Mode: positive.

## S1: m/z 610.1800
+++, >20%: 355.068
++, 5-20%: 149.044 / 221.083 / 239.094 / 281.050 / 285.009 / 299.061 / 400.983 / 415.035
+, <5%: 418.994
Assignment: Reads as siloxane background ion. A better scan would help confirm this. Eluted at 0.1 min.

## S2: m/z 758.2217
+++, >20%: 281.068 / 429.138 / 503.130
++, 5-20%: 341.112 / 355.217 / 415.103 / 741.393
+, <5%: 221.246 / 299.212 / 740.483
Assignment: Reads as siloxane background ion. A better scan would help confirm this. Eluted at 0.4 min.

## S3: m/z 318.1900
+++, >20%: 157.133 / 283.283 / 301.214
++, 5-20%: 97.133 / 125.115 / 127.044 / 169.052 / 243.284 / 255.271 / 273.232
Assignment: The ion is C15H28NO6+. A better scan would help confirm this. Much of the strong signal is not assigned to this ion. Eluted at 0.4 min.

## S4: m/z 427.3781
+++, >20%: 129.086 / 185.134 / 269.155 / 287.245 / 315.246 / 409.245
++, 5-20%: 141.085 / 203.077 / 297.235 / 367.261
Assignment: Ion formula probably C26H51O4+. A better scan would help confirm this. Much of the strong signal is not assigned to this ion. Eluted at 0.7 min.

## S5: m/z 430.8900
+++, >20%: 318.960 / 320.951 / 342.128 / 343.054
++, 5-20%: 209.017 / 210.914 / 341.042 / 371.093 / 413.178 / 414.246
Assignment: Reads as inorganic or metal-containing ion. A better scan would help confirm this. Eluted at 1.2 min.

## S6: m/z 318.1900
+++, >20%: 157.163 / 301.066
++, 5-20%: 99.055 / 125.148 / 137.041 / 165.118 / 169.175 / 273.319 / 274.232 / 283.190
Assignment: The ion is C15H28NO6+. A better scan would help confirm this. Much of the strong signal is not assigned to this ion. Eluted at 1.4 min.

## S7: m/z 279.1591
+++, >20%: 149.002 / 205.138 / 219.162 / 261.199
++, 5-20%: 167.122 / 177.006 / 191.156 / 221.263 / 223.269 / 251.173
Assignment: The ion is C16H23O4+. A better scan would help confirm this. Much of the strong signal is not assigned to this ion. Eluted at 1.5 min.

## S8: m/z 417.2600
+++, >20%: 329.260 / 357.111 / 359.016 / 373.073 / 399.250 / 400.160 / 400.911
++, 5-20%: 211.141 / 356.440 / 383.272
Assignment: Precursor loses H2O to 399.250, H2S to 383.272. Eluted at 1.6 min.

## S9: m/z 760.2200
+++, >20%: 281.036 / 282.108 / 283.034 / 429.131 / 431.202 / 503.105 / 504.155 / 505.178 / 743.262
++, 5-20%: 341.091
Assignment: Reads as siloxane background ion. A better scan would help confirm this. Eluted at 1.7 min.

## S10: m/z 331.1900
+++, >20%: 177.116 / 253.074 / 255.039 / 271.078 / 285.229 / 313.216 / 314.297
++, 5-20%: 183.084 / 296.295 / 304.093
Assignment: Ion formula probably C20H27O4+. A better scan would help confirm this. Much of the strong signal is not assigned to this ion. Eluted at 1.8 min.

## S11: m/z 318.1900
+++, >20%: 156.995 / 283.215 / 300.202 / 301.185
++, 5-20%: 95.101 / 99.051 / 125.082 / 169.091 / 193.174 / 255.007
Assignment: The ion is C15H28NO6+. A better scan would help confirm this. Much of the strong signal is not assigned to this ion. Eluted at 2.5 min.

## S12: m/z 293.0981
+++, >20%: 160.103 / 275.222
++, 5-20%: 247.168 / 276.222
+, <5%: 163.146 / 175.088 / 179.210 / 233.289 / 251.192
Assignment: The ion is C10H17N2O8+. A better scan would help confirm this. Much of the strong signal is not assigned to this ion. Eluted at 2.6 min.

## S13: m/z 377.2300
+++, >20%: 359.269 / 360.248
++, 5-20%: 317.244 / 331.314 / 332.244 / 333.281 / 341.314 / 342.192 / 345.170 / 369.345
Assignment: Ion formula probably C20H34NaO5+. A better scan would help confirm this. Much of the strong signal is not assigned to this ion. Eluted at 2.7 min.

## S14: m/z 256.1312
+++, >20%: 174.127 [C12H16N+] / 196.147
++, 5-20%: 195.099 / 238.129 / 239.120
+, <5%: 174.784 / 192.215 / 210.125 / 220.178
Assignment: Tentatively Levofacetoperane, CC(=O)OC(c1ccccc1)C1CCCCN1 (C14H19NO2, [M+Na]+). Eluted at 2.8 min.
Possible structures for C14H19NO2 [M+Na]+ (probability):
- Levofacetoperane, CC(=O)OC(c1ccccc1)C1CCCCN1, p=0.53
- none of these, p=0.47

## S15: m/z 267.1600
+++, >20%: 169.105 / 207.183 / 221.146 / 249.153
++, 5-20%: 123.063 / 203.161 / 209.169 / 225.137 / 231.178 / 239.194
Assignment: Ion formula probably C15H23O4+. A better scan would help confirm this. Much of the strong signal is not assigned to this ion. Eluted at 2.9 min.

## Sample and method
Organism or sample type: Homo sapiens
Mass spectrometer: LTQ Orbitrap Velos
Study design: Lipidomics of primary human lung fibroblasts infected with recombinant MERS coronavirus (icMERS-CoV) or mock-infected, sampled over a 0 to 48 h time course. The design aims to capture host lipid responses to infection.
Sample: treatment: icMERS-CoV infection; material: primary lung fibroblasts; time: 0 h; method: lipidomics LC-MS/MS, HSST3 column, positive mode
Study: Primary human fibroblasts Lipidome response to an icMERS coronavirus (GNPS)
